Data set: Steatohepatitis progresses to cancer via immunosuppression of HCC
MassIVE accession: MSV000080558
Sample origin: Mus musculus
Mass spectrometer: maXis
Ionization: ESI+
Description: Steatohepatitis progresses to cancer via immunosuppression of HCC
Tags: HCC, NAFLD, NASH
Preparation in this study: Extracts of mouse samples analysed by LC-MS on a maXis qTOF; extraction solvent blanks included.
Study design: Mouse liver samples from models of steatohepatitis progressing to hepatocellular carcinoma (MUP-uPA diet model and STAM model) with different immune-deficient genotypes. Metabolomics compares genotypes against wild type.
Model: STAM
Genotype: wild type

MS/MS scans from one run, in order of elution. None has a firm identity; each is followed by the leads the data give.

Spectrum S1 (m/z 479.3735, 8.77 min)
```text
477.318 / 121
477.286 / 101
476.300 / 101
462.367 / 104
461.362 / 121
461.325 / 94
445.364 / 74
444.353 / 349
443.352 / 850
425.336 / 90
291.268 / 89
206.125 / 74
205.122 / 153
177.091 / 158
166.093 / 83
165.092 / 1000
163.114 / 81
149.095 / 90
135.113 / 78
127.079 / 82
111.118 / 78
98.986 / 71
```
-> Ion C29H51O5+, likely [M+H]+ of C29H50O5; structure open. (p = 0.84).
Structure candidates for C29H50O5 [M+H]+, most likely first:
  Cc1c(C)c2c(c(C)c1O)CCC(C)(CCCC(CO)CCCC(CO)CCCC(C)CO)O2 20%
  CCC(O)C(O)CCC(C)(O)CCCC(C)CCCC1(C)CCc2c(C)c(O)c(C)c(C)c2O1 5%
  something else 75%
Assigned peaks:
  111.118 = C8H15+
  165.092 = C10H13O2+
  177.091 = C11H13O2+
  205.122 = C13H17O2+
  291.268 = C20H35O+ loss of C9H16O4
  443.352 = C29H47O3+ loss of 2 H2O
  461.362 = C29H49O4+ loss of H2O

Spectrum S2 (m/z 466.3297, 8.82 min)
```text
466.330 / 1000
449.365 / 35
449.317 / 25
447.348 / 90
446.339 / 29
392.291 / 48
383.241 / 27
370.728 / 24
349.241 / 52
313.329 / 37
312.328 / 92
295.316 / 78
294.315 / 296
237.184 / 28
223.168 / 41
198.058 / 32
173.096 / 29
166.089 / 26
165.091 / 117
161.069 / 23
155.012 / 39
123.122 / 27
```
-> Tentatively the lipid LPE O-18:1 (C23H48NO6P, [M+H]+). (p = 0.58).
Assigned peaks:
  155.012 = C3H8O5P+
  165.091 = C10H13O2+
  173.096 = C12H13O+
  294.315 = C20H40N+ loss of C3H9O6P
  312.328 = C20H42NO+ loss of C3H7O5P
  466.330 = C23H49NO6P+ precursor

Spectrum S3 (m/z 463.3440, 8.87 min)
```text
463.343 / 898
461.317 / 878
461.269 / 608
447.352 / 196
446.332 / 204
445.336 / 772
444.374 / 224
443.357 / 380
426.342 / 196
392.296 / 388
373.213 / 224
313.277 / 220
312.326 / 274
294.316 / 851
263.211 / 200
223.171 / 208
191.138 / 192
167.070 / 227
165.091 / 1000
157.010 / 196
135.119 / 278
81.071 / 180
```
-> Best ion formula, uncertain: C28H47O5+. A better scan would help confirm this. Some main peaks are unassigned, so the spectrum may be mixed.

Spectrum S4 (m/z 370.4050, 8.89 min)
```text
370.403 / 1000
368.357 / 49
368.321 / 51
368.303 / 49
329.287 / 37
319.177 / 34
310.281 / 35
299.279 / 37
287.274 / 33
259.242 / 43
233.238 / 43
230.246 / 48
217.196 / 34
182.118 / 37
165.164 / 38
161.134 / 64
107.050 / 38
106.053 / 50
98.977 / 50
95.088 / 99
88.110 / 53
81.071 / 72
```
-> Small ions: 165.164 C12H21+, 107.050 C7H7O+, 81.071 C6H9+.

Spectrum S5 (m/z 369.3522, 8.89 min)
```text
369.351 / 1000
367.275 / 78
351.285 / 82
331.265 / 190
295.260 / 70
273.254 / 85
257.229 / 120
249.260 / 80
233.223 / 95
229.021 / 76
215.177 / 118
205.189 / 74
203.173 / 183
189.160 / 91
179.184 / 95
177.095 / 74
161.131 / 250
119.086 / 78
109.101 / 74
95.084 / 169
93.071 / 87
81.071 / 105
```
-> The ion is C27H45+. A better scan would help confirm this.

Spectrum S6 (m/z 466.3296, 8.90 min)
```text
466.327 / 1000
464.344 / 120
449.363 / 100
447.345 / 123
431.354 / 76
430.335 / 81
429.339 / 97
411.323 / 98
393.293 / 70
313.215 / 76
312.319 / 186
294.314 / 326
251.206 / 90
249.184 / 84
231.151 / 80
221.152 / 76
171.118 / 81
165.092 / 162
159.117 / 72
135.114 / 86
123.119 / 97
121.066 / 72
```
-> Small ions: 171.118 C13H15+, 159.117 C12H15+, 121.066 C8H9O+.

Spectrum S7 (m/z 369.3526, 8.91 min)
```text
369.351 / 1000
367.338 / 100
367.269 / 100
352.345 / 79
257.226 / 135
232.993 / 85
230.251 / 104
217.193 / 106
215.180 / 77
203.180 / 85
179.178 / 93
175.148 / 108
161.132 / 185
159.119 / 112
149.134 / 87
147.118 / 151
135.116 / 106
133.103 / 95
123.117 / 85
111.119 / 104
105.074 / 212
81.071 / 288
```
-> Best ion formula, uncertain: C27H45+.

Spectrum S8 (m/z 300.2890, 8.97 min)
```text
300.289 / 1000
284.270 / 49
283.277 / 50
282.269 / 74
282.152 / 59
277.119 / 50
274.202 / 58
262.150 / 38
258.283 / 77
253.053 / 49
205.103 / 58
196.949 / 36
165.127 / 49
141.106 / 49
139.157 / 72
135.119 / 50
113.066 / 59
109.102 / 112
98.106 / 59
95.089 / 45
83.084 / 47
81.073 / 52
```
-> Best ion formula, uncertain: C18H38NO2+.

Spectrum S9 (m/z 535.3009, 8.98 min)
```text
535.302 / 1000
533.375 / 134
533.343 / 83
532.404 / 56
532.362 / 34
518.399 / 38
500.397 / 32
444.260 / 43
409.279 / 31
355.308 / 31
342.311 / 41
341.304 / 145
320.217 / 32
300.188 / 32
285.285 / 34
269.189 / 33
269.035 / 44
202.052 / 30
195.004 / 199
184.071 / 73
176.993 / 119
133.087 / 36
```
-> Small ions: 133.087 C6H13O3+. Commonly read as 133.087 (polyethylene glycol unit), though other structures fit.

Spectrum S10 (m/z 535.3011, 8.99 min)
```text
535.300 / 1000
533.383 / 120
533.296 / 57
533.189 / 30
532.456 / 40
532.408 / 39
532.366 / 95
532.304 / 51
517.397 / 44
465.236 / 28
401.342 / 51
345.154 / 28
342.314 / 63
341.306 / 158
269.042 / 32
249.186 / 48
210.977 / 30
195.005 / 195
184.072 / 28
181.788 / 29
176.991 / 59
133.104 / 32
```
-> Best ion formula, uncertain: C24H49NaO9P+.

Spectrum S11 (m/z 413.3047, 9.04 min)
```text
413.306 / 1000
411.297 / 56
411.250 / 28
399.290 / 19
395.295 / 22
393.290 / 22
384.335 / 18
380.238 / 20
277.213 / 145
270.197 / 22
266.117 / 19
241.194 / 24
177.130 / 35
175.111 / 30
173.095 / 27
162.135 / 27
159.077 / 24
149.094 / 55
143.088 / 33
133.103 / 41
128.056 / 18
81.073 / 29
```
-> Best ion formula, uncertain: C27H41O3+.

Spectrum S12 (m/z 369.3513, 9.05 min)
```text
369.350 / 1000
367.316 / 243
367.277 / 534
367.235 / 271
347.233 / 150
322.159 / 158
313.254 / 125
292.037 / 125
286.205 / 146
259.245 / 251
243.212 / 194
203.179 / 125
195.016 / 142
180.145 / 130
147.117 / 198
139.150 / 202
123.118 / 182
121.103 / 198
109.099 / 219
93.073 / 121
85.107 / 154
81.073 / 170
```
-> Small ions: 147.117 C11H15+, 123.118 C9H15+.

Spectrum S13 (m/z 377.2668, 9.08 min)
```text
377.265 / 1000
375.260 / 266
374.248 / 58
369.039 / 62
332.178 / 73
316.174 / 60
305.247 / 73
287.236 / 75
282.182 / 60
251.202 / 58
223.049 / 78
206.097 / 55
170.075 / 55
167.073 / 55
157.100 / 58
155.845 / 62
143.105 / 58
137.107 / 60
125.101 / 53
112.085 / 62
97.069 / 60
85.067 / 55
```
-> Small ions: 137.107 C8H13N2+.

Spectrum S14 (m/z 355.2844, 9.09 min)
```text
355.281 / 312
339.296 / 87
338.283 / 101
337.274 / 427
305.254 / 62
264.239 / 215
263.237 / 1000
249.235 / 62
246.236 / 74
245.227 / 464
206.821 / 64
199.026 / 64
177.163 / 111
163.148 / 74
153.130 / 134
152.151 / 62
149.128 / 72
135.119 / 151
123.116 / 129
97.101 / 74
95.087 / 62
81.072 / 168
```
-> Likely the lipid MG 18:2 (C21H38O4, [M+H]+). (p = 0.90).
Assigned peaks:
  97.101 = C7H13+
  163.148 = C12H19+ loss of C9H20O4
  177.163 = C13H21+ loss of C8H18O4
  245.227 = C18H29+ loss of C3H10O4
  263.237 = C18H31O+ loss of C3H8O3
  337.274 = C21H37O3+ loss of H2O

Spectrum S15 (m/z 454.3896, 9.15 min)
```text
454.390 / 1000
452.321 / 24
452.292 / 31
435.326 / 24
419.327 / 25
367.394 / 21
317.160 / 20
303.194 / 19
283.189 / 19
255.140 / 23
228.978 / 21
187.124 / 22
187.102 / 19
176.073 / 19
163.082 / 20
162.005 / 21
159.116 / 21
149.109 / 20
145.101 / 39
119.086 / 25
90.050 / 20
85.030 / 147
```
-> The ion is C27H52NO4+. A better scan would help confirm this.
